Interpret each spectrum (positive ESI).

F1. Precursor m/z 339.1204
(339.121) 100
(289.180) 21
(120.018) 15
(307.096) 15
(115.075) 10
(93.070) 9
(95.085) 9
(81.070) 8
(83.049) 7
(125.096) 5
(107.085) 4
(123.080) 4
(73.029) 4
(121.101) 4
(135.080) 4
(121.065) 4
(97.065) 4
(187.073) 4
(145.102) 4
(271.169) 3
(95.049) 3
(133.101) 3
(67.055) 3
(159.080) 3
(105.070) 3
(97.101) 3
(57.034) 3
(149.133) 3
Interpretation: Ion formula probably C18H20NaO5+. It comes off at 193 s.
Peak formulas, by exact mass: 339.121 = C18H20NaO5+ (precursor); 307.096 = C17H16NaO4+; 187.073 = C10H12NaO2+; 159.080 = C11H11O+; 149.133 = C11H17+; 145.102 = C11H13+; 135.080 = C9H11O+; 133.101 = C10H13+; 125.096 = C8H13O+; 123.080 = C8H11O+; 121.101 = C9H13+; 121.065 = C8H9O+; 115.075 = C6H11O2+; 107.085 = C8H11+; 105.070 = C8H9+; 97.101 = C7H13+; 97.065 = C6H9O+; 95.085 = C7H11+; 95.049 = C6H7O+; 93.070 = C7H9+; 83.049 = C5H7O+; 81.070 = C6H9+; 73.029 = C3H5O2+; 67.055 = C5H7+; 57.034 = C3H5O+

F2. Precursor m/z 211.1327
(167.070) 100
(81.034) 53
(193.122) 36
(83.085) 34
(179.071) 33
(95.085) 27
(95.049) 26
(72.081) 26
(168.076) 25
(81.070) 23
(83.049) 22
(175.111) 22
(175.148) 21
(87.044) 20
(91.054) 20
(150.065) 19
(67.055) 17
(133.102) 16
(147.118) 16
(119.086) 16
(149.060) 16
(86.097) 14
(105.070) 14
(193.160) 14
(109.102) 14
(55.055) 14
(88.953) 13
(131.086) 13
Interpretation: Mass differences fit H2O to 193.122, 2 H2O to 175.111, CH2O2 + H2O to 147.118. Small ions: 147.118 C11H15+, 133.102 C10H13+, 119.086 C9H11+, 109.102 C8H13+, 105.070 C8H9+, 95.085 C7H11+, 91.054 C7H7+, 87.044 C4H7O2+, 86.097 C5H12N+, 83.085 C6H11+, 81.070 C6H9+, 72.081 C4H10N+, 67.055 C5H7+, 55.055 C4H7+. Possible markers: 91.054 (benzyl or tropylium). It comes off at 198 s.

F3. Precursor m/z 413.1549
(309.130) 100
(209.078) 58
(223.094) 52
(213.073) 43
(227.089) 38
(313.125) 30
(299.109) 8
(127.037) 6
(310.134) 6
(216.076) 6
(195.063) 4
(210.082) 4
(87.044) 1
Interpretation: Ion formula probably C21H26NaO7+. It comes off at 199 s.
Possible structures for C21H26O7 [M+Na]+ (probability): C=CCc1cc(OC)c(OC(CO)C(O)c2ccc(O)c(OC)c2)c(OC)c1 (in silico): 0.11; C=CCc1cc(OC)c(OC(C)C(O)c2cc(O)c(O)c(OC)c2)c(OC)c1 (in silico): 0.03; something else: 0.86
Peak formulas, by exact mass: 313.125 = C13H22NaO7+; 309.130 = C14H22NaO6+; 299.109 = C12H20NaO7+; 227.089 = C9H16NaO5+; 223.094 = C10H16NaO4+; 213.073 = C8H14NaO5+; 209.078 = C9H14NaO4+; 195.063 = C8H12NaO4+; 127.037 = C4H8NaO3+

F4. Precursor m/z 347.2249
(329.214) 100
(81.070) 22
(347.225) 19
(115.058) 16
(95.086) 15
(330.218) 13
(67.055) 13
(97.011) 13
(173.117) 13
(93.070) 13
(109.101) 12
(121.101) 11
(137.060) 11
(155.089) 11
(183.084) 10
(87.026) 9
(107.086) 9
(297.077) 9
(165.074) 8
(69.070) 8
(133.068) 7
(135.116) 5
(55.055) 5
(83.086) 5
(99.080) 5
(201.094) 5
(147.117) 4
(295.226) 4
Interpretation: Ion formula probably C18H35O4S+. It comes off at 201 s.
Peak formulas, by exact mass: 347.225 = C18H35O4S+ (precursor); 329.214 = C18H33O3S+; 295.226 = C18H31O3+; 201.094 = C10H17O2S+; 183.084 = C10H15OS+; 173.117 = C9H17O3+; 165.074 = C10H13S+; 155.089 = C9H15S+; 147.117 = C11H15+; 137.060 = C8H9O2+; 135.116 = C10H15+; 133.068 = C6H13OS+; 121.101 = C9H13+; 115.058 = C6H11S+; 109.101 = C8H13+; 107.086 = C8H11+; 99.080 = C6H11O+; 97.011 = C5H5S+; 95.086 = C7H11+; 93.070 = C7H9+; 87.026 = C4H7S+; 83.086 = C6H11+; 81.070 = C6H9+; 69.070 = C5H9+; 67.055 = C5H7+; 55.055 = C4H7+

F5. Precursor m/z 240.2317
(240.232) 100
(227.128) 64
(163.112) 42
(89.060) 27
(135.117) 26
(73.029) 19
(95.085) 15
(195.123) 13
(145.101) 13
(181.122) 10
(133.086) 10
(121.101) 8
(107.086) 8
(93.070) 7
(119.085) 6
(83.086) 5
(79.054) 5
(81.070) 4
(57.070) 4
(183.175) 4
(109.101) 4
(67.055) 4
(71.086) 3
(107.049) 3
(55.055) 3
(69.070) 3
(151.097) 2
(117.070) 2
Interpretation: Ion formula probably C15H30NO+. This ion alone may not settle the call. Some main peaks are unassigned, so the spectrum may be mixed. It comes off at 205 s.

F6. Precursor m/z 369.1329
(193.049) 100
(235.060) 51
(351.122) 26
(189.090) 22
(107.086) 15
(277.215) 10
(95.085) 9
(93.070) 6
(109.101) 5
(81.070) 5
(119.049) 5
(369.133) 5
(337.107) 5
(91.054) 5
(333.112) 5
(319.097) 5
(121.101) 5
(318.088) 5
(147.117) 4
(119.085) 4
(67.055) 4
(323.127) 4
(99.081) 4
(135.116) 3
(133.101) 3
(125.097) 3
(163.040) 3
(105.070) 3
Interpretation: Likely formula C21H20O6 ([M+H]+, ion C21H21O6+). It comes off at 209 s.
Possible structures for C21H20O6 [M+H]+ (probability): Primarolide A, COc1c(C)cc2c(c1O)C(=O)OC2c1c(O)ccc2c1OC(C)(C)C=C2: 0.06; massarinin A, COc1c(C)cc(O)c(C(=O)c2c(O)ccc3c2OC(C)(C)C=C3)c1C=O: 0.05; something else: 0.89
Peak formulas, by exact mass: 369.133 = C21H21O6+ (precursor); 351.122 = C21H19O5+; 337.107 = C20H17O5+; 333.112 = C21H17O4+; 323.127 = C20H19O4+; 319.097 = C20H15O4+; 235.060 = C12H11O5+; 193.049 = C10H9O4+; 189.090 = C12H13O2+; 147.117 = C11H15+; 121.101 = C9H13+; 119.085 = C9H11+; 119.049 = C8H7O+; 109.101 = C8H13+; 107.086 = C8H11+; 99.081 = C6H11O+; 95.085 = C7H11+; 93.070 = C7H9+; 91.054 = C7H7+; 81.070 = C6H9+; 67.055 = C5H7+

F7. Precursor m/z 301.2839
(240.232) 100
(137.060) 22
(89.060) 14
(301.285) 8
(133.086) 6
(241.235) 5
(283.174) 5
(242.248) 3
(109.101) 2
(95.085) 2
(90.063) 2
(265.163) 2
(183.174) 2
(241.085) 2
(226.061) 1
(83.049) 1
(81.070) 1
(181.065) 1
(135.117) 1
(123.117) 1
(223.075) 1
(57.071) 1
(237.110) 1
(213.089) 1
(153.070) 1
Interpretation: Ion formula probably C17H37N2O2+. It comes off at 210 s.
Possible structures for C17H36N2O2 [M+H]+ (probability): lauramidopropyl dimethylamine oxide, CCCCCCCCCCCC(=O)NCCC[N+](C)(C)[O-]: 0.32; something else: 0.68
Peak formulas, by exact mass: 301.285 = C17H37N2O2+ (precursor); 240.232 = C15H30NO+

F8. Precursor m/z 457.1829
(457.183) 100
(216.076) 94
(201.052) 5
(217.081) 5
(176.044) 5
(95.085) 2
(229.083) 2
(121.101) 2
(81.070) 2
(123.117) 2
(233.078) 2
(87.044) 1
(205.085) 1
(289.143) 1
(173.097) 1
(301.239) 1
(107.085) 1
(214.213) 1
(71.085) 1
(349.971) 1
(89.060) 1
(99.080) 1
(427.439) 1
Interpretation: Ion formula probably C23H30NaO8+. It comes off at 211 s.
Possible structures for C23H30O8 [M+Na]+ (probability): C=CCc1cc(OC)c(OC(c2cc(OC)c(OC)c(OC)c2)C(O)CO)c(OC)c1: 0.14; C=CCc1cc(OC)c(OC(C)C(O)c2cc(OC)c(OC)c(OC)c2O)c(OC)c1 (in silico): 0.04; C=CCc1cc(OC)c(OC(CO)C(O)c2cc(OC)c(OC)c(OC)c2)c(OC)c1: 0.03; something else: 0.79
Peak formulas, by exact mass: 457.183 = C23H30NaO8+ (precursor); 216.076 = C11H13NaO3+•; 201.052 = C10H10NaO3+

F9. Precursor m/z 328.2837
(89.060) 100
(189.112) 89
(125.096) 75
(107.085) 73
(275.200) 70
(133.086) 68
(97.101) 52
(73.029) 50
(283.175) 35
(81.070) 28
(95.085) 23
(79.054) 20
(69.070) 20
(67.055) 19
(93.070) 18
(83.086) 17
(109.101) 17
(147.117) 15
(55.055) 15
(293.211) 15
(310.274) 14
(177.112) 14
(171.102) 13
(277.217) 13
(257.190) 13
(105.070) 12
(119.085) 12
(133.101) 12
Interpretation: Ion formula probably C19H38NO3+. It comes off at 212 s.
Peak formulas, by exact mass: 310.274 = C19H36NO2+; 171.102 = C9H15O3+; 147.117 = C11H15+; 133.101 = C10H13+; 125.096 = C8H13O+; 119.085 = C9H11+; 109.101 = C8H13+; 107.085 = C8H11+; 105.070 = C8H9+; 97.101 = C7H13+; 95.085 = C7H11+; 93.070 = C7H9+; 83.086 = C6H11+; 81.070 = C6H9+; 79.054 = C6H7+; 73.029 = C3H5O2+; 69.070 = C5H9+; 67.055 = C5H7+; 55.055 = C4H7+

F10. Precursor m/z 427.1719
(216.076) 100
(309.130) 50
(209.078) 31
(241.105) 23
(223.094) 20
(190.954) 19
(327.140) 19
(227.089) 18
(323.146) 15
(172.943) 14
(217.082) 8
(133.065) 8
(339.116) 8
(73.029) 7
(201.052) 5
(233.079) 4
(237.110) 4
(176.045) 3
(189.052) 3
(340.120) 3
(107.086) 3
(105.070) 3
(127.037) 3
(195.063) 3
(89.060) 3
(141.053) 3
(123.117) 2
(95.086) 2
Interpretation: Likely formula C22H28O7 ([M+Na]+, ion C22H28NaO7+). It comes off at 214 s.
Possible structures for C22H28O7 [M+Na]+ (probability): C=CCc1cc(OC)c(OC(C)C(O)c2cc(O)c(OC)c(OC)c2)c(OC)c1: 0.19; C=CCc1cc(OC)c(OC(C)C(O)c2cc(OC)c(O)c(OC)c2)c(OC)c1: 0.12; something else: 0.69
Peak formulas, by exact mass: 327.140 = C14H24NaO7+; 323.146 = C15H24NaO6+; 309.130 = C14H22NaO6+; 241.105 = C10H18NaO5+; 227.089 = C9H16NaO5+; 223.094 = C10H16NaO4+; 216.076 = C11H13NaO3+•; 209.078 = C9H14NaO4+; 201.052 = C10H10NaO3+; 133.065 = C9H9O+; 73.029 = C3H5O2+

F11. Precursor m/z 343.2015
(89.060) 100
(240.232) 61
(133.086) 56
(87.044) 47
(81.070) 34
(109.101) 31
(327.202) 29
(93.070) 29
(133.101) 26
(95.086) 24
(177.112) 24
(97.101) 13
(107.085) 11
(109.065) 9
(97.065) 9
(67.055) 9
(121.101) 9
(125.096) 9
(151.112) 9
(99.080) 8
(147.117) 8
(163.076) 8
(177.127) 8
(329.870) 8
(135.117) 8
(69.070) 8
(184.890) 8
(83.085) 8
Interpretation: Small ions: 147.117 C11H15+, 135.117 C10H15+, 133.101 C10H13+, 121.101 C9H13+, 109.101 C8H13+, 107.085 C8H11+, 97.101 C7H13+, 97.065 C6H9O+, 95.086 C7H11+, 93.070 C7H9+, 89.060 C4H9O2+, 87.044 C4H7O2+, 83.085 C6H11+, 81.070 C6H9+, 69.070 C5H9+, 67.055 C5H7+. Possible markers: 89.060 (polyethylene glycol unit). It comes off at 216 s.

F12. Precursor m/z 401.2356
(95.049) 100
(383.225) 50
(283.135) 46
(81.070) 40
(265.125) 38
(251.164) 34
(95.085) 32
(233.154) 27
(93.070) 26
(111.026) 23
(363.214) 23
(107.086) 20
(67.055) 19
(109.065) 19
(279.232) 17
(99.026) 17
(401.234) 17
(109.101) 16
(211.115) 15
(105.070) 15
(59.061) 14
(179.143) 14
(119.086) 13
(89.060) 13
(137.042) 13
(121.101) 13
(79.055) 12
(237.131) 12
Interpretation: Mass differences fit H2O to 383.225. Small ions: 121.101 C9H13+, 119.086 C9H11+, 109.101 C8H13+, 107.086 C8H11+, 105.070 C8H9+, 95.085 C7H11+, 93.070 C7H9+, 89.060 C4H9O2+, 81.070 C6H9+, 79.055 C6H7+, 67.055 C5H7+, 59.061 C2H7N2+. Formula candidates: C21H37O5S+, score 0.42. It comes off at 217 s.

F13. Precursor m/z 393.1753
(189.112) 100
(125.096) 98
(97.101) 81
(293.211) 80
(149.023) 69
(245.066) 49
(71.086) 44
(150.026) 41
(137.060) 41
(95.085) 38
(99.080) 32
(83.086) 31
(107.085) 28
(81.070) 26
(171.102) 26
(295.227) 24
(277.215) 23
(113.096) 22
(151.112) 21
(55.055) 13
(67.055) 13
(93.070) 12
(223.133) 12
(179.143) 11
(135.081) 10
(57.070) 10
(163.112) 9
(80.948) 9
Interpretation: Small ions: 107.085 C8H11+, 97.101 C7H13+, 95.085 C7H11+, 93.070 C7H9+, 83.086 C6H11+, 81.070 C6H9+, 71.086 C5H11+, 67.055 C5H7+, 57.070 C4H9+, 55.055 C4H7+. Formula candidates: C18H33O5S2+, score 0.15. It comes off at 217 s.

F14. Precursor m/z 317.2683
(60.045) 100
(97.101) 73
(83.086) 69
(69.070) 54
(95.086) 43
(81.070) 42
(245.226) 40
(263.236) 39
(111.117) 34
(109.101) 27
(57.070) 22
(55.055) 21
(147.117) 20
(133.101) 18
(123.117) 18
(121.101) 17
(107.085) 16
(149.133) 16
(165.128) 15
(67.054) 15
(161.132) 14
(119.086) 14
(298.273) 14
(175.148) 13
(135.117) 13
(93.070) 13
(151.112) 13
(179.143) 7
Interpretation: Composition C18H37O4+; not identified further. Class: Fatty Acyls. It comes off at 224 s.
Peak formulas, by exact mass: 263.236 = C18H31O+; 245.226 = C18H29+; 165.128 = C11H17O+; 161.132 = C12H17+; 151.112 = C10H15O+; 149.133 = C11H17+; 147.117 = C11H15+; 135.117 = C10H15+; 133.101 = C10H13+; 123.117 = C9H15+; 121.101 = C9H13+; 119.086 = C9H11+; 111.117 = C8H15+; 109.101 = C8H13+; 107.085 = C8H11+; 97.101 = C7H13+; 95.086 = C7H11+; 93.070 = C7H9+; 83.086 = C6H11+; 81.070 = C6H9+; 69.070 = C5H9+; 67.054 = C5H7+; 57.070 = C4H9+; 55.055 = C4H7+

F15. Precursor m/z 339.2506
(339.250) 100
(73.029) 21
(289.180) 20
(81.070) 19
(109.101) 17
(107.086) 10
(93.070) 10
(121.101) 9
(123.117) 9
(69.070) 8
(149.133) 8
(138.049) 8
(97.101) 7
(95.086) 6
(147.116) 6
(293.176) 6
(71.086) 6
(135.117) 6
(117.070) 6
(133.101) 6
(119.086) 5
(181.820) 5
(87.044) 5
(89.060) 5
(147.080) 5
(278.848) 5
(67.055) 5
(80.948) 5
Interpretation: Likely 9,10-Dihydroxystearic acid, CCCCCCCCC(O)C(O)CCCCCCCC(=O)O or a close isomer (C18H36O4, [M+Na]+). Class: Fatty Acyls. This ion alone may not settle the call. It comes off at 224 s.
Peak formulas, by exact mass: 339.250 = C18H36NaO4+ (precursor); 149.133 = C11H17+; 147.116 = C11H15+; 135.117 = C10H15+; 133.101 = C10H13+; 123.117 = C9H15+; 121.101 = C9H13+; 119.086 = C9H11+; 117.070 = C9H9+; 109.101 = C8H13+; 107.086 = C8H11+; 97.101 = C7H13+; 95.086 = C7H11+; 93.070 = C7H9+; 87.044 = C4H7O2+; 81.070 = C6H9+; 73.029 = C3H5O2+; 71.086 = C5H11+; 69.070 = C5H9+; 67.055 = C5H7+

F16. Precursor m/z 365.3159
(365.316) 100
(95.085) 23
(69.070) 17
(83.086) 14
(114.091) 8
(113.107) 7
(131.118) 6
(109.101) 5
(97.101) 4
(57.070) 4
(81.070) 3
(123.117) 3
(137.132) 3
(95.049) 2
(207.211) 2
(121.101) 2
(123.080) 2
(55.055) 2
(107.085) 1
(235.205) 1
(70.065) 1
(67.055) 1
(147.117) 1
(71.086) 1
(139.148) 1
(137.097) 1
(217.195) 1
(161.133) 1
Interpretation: Ion formula probably C22H41N2O2+. It comes off at 228 s.
Peak formulas, by exact mass: 365.316 = C22H41N2O2+ (precursor); 235.205 = C16H27O+; 207.211 = C15H27+; 147.117 = C11H15+; 137.132 = C10H17+; 131.118 = C6H15N2O+; 123.117 = C9H15+; 123.080 = C8H11O+; 121.101 = C9H13+; 114.091 = C6H12NO+; 113.107 = C6H13N2+; 109.101 = C8H13+; 107.085 = C8H11+; 97.101 = C7H13+; 95.085 = C7H11+; 95.049 = C6H7O+; 83.086 = C6H11+; 81.070 = C6H9+; 71.086 = C5H11+; 70.065 = C4H8N+; 69.070 = C5H9+; 67.055 = C5H7+; 57.070 = C4H9+; 55.055 = C4H7+

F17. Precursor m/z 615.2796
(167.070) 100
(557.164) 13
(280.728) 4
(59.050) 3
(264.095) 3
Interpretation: Likely formula C33H42O11 ([M+H]+, ion C33H43O11+). This ion alone may not settle the call. It comes off at 229 s.
Peak formulas, by exact mass: 167.070 = C9H11O3+

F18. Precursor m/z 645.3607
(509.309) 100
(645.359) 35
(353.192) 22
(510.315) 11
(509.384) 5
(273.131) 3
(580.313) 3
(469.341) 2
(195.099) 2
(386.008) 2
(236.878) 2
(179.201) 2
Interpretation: Ion formula probably C34H54NaO10+. It comes off at 229 s.

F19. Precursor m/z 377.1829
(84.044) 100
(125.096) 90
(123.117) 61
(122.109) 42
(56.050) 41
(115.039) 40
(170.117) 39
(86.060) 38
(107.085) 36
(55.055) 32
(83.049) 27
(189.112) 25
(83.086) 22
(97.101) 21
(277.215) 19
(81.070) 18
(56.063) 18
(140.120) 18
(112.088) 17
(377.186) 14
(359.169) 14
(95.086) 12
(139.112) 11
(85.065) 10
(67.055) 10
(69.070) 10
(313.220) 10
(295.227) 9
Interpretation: Small ions: 139.112 C9H15O+, 123.117 C9H15+, 115.039 C5H7O3+, 107.085 C8H11+, 97.101 C7H13+, 95.086 C7H11+, 86.060 C4H8NO+, 85.065 C5H9O+, 84.044 C4H6NO+, 83.086 C6H11+, 81.070 C6H9+, 69.070 C5H9+, 67.055 C5H7+, 56.050 C3H6N+, 55.055 C4H7+. Possible markers: 84.044 (glutamate or glutamine fragment). Formula candidates: C23H25N2O3+, score 0.12. It comes off at 235 s.

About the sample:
Source given for the study: environmental samples
Mass spectrometer: Q Exactive
Study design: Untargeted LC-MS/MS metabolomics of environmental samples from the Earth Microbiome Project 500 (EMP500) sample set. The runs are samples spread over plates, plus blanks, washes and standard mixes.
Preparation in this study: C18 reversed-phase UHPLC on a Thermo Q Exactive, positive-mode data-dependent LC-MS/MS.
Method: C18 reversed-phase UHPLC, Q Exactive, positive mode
Dataset: EMP 500 Metabolomics
Tags: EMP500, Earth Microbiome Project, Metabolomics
